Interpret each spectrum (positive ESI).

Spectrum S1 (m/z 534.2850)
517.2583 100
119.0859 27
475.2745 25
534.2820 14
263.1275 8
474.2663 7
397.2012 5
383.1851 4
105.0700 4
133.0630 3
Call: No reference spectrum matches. Tentative formulas, best first: C24H44N3O8S+ 0.64. Under C24H44N3O8S+: peaks explained: 517.2583 C24H41N2O8S+, 474.2663 C22H40N3O6S+, 397.2012 C16H33N2O7S+, 383.1851 C15H31N2O7S+, 263.1275 C15H19O4+, 119.0859 C9H11+. Neutral losses: NH3 to 517.2583. Retention 1.9 min.

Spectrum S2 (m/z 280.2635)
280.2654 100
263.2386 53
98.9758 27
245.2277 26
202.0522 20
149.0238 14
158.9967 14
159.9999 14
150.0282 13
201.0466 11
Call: Composition C18H34NO+; not identified further. Retention 2.1 min.

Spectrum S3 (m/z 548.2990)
531.2759 100 C33H39O6+ (NH3 lost)
119.0860 28 C9H11+
548.3027 17 C33H42NO6+ (precursor)
263.1285 9 C15H19O4+
397.2055 9
133.0643 7 C9H9O+
411.1786 4 C24H27O6+
307.1231 3
Call: C33H42NO6+; most likely C33H38O6 as [M+NH4]+. No structure assigned. Retention 2.2 min.

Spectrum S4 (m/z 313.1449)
149.0232 100 C8H5O3+
91.0552 73 C7H7+
313.1438 37 C19H21O4+ (precursor)
296.2171 15
205.0851 15 C12H13O3+
295.2238 10
240.1301 8
277.2206 5
259.9398 5
296.2729 4
Call: Tentatively Benzyl butyl phthalate, CCCCOC(=O)c1ccccc1C(=O)OCc1ccccc1 or a related isomer (C19H20O4, [M+H]+). A better scan would help confirm this. Retention 2.3 min.
Candidates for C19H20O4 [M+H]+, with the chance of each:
Benzyl butyl phthalate, CCCCOC(=O)c1ccccc1C(=O)OCc1ccccc1: 42%
1-O-benzyl 2-O-(2-methylpropyl) benzene-1,2-dicarboxylate, CC(C)COC(=O)c1ccccc1C(=O)OCc1ccccc1: 3%
other: 55%

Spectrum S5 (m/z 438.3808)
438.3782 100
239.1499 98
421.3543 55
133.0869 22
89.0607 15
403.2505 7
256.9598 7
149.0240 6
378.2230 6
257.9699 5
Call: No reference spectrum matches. No confident formula. Neutral losses: NH3 to 421.3543. Low-mass fragments fit 133.0869 C6H13O3+, 89.0607 C4H9O2+. Often a marker: 133.0869 (polyethylene glycol unit), 89.0607 (polyethylene glycol unit); isomers are possible. Retention 2.3 min.

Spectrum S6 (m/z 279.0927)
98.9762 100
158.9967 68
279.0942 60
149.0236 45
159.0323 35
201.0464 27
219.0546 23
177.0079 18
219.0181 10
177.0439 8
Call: Composition C18H16OP+; not identified further. Some main peaks are unassigned, so the spectrum may be mixed. Retention 2.3 min.

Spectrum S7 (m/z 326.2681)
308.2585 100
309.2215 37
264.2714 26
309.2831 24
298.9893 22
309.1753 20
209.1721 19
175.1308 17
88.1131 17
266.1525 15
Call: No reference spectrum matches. No confident formula. Neutral losses: H2O to 308.2585. Low-mass fragments fit 88.1131 C5H14N+. Retention 2.3 min.

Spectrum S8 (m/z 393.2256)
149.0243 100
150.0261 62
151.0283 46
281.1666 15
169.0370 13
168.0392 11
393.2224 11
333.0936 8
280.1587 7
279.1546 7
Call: Best ion formula, uncertain: C22H33O6+. A better scan would help confirm this. Retention 2.4 min.

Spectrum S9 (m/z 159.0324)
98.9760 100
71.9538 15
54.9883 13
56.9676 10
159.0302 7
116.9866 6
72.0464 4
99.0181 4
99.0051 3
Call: Reads as inorganic or metal-containing ion. Retention 2.4 min.

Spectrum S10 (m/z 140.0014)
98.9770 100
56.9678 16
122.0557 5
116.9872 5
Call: Reads as inorganic or metal-containing ion. Retention 2.4 min.

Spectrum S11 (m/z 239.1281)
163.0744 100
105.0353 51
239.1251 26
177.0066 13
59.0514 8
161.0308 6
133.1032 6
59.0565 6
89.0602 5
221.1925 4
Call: Composition C13H19O4+; not identified further. A better scan would help confirm this. Retention 2.4 min.

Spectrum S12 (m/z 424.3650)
424.3622 100 C22H50NO6+ (precursor)
407.3373 94 C22H47O6+ (NH3 lost)
239.1498 77 C10H23O6+
149.0235 29
133.0865 25
279.1486 14
89.0608 14
389.2749 11
89.0663 7
218.9115 6
Call: [M+NH4]+ of C22H46O6; probably Laureth-5, CCCCCCCCCCCCOCCOCCOCCOCCOCCO or a near isomer. Retention 2.4 min.
Candidates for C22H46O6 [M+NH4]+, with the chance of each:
Laureth-5, CCCCCCCCCCCCOCCOCCOCCOCCOCCO: 74%
CCCCCCCCCCC(C)OCCOCCOCCOCCOCCO: 4%
other: 22%

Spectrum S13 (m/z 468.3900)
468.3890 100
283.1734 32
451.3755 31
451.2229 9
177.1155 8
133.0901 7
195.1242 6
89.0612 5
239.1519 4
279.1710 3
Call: Composition C24H54NO7+; not identified further. A better scan would help confirm this. Retention 2.5 min.

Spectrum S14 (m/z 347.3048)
347.3058 100 C22H39N2O+ (precursor)
330.2784 37 C22H36NO+ (NH3 lost)
178.1601 10 C12H20N+
330.1521 6
218.1863 4
302.2869 3
204.1725 3
302.9792 3
181.0173 3
164.1432 3 C11H18N+
Call: Best ion formula, uncertain: C22H39N2O+. Retention 2.5 min.
Candidates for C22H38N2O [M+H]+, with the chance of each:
CC1C2CCC3C4CCC5CC(N)CCC5(C)C4CC(O)C32CN1C: 14%
other: 86%

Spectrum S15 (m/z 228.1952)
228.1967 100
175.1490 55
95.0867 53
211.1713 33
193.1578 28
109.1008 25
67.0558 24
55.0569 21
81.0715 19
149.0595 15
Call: Composition C13H26NO2+; not identified further. Retention 2.5 min.

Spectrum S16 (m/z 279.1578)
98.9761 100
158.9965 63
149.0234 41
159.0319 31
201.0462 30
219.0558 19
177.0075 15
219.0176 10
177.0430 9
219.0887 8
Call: Reads as calcium adduct ion (CaC10H27N2O4+). Retention 2.5 min.

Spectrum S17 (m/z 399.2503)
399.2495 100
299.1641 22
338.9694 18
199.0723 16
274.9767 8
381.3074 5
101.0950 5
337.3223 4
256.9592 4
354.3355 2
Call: [M+H]+ of C18H39O7P: Tri(butoxyethyl)phosphate, CCCCOCCOP(=O)(OCCOCCCC)OCCOCCCC, or an isomer much like it. Retention 2.5 min.

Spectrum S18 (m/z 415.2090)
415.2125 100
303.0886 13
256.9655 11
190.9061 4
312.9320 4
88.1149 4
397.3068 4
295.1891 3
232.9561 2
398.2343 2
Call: Best ion formula, uncertain: C22H32NaO6+. This ion alone may not settle the call. Retention 2.5 min.

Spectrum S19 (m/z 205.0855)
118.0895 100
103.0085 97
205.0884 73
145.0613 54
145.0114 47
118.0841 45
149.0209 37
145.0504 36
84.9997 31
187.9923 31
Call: Best ion formula, uncertain: C12H13O3+. The call may need more than this one scan. Some main peaks are unassigned, so the spectrum may be mixed. Retention 2.6 min.

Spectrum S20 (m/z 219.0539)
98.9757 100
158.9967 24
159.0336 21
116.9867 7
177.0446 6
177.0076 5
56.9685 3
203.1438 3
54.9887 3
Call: Reads as metal adduct ion. Retention 2.6 min.

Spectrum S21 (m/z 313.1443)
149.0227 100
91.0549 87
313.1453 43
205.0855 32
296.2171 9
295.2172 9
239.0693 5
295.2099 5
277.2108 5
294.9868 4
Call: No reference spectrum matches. Tentative formulas, best first: C19H21O4+ 0.69. Top candidate: [M+H]+ of C19H20O4. Under C19H21O4+: assigned ions: 239.0693 C15H11O3+, 205.0855 C12H13O3+, 149.0227 C8H5O3+, 91.0549 C7H7+. Retention 2.6 min.

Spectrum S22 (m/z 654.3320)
637.3047 100 C33H51O8P2+ (NH3 lost)
581.2418 40 C29H43O8P2+ (C4H11N lost)
654.3305 21 C33H54NO8P2+ (precursor)
525.1785 7 C25H35O8P2+
393.0885 2
Call: [M+NH4]+ of C33H50O8P2; best candidate, uncertain: CC(C)(C)c1ccc(OP2(=O)OCC3(CO2)COP(=O)(Oc2ccc(C(C)(C)C)cc2C(C)(C)C)OC3)c(C(C)(C)C)c1. Retention 2.6 min.
Candidates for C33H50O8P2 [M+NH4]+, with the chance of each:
CC(C)(C)c1ccc(OP2(=O)OCC3(CO2)COP(=O)(Oc2ccc(C(C)(C)C)cc2C(C)(C)C)OC3)c(C(C)(C)C)c1: 63%
other: 37%

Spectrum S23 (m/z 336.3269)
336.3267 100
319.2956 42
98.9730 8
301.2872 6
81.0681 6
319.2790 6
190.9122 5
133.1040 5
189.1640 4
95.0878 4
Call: Best ion formula, uncertain: C22H42NO+. Retention 2.6 min.

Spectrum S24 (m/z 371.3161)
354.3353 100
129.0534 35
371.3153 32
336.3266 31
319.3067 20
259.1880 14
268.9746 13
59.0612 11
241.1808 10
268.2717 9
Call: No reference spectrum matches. No confident formula. Low-mass fragments fit 59.0612 C2H7N2+. Retention 2.7 min.

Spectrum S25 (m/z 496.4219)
496.4210 100 C26H58NO7+ (precursor)
283.1765 43 C12H27O7+
133.0859 14
479.3960 12 C26H55O7+ (NH3 lost)
177.1105 10
414.2723 9
479.3763 6
89.0613 5
434.0967 2
479.4966 1
Call: Best ion formula, uncertain: C26H58NO7+. The call may need more than this one scan. Retention 2.7 min.
Candidates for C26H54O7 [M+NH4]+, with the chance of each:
3,6,9,12,15,18-Hexaoxadotriacontan-1-ol, CCCCCCCCCCCCCCOCCOCCOCCOCCOCCOCCO: 20%
other: 80%

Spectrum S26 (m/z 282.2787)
282.2795 100 C18H36NO+ (precursor)
265.2530 13 C18H33O+ (NH3 lost)
247.2418 11 C18H31+ (H2O + NH3 lost)
69.0715 4
97.1027 3
135.1171 3 C10H15+
83.0867 3 C6H11+
149.1327 3 C11H17+
121.1020 3 C9H13+
55.0570 3
Call: Tentatively the lipid FA 18:1 amide (C18H35NO, [M+H]+). Retention 2.7 min.

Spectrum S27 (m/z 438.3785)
239.1487 100 C10H23O6+
438.3802 93 C23H52NO6+ (precursor)
421.3532 45 C23H49O6+ (NH3 lost)
397.2911 19
133.0861 19
89.0610 11
415.3102 8
285.1651 6
173.0433 5
149.0231 5
Call: C23H52NO6+; most likely C23H48O6 as [M+NH4]+. No structure assigned. A better scan would help confirm this. Retention 2.8 min.
Candidates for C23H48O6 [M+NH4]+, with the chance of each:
2-[2-[2-[2-(2-tridecoxyethoxy)ethoxy]ethoxy]ethoxy]ethanol, CCCCCCCCCCCCCOCCOCCOCCOCCOCCO: 30%
other: 70%

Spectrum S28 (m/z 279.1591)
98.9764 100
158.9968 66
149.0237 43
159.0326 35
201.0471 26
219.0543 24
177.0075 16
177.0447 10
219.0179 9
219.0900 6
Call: Best ion formula, uncertain: C16H23O4+. Possibly formed in the source. Some main peaks are unassigned, so the spectrum may be mixed. Retention 2.9 min.

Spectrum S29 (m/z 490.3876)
490.3904 100 C30H52NO4+ (precursor)
100.1122 52 C6H14N+
473.1380 11
371.2355 9
83.0876 9
100.1253 8
388.8922 6
223.1311 6
325.9161 5
135.0816 5 C9H11O+
Call: C30H52NO4+; most likely C30H51NO4 as [M+H]+. No structure assigned. A better scan would help confirm this. Retention 2.9 min.

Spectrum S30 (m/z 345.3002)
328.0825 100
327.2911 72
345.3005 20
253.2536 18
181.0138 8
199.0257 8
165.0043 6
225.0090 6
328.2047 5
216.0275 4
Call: Composition C20H41O4+; not identified further. Retention 3.1 min.

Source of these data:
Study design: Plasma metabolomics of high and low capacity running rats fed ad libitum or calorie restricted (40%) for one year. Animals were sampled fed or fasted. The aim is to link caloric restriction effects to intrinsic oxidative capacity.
Sample metadata: material: lipid standards; method: reversed phase LC-QTOF; run type: standard
Dataset: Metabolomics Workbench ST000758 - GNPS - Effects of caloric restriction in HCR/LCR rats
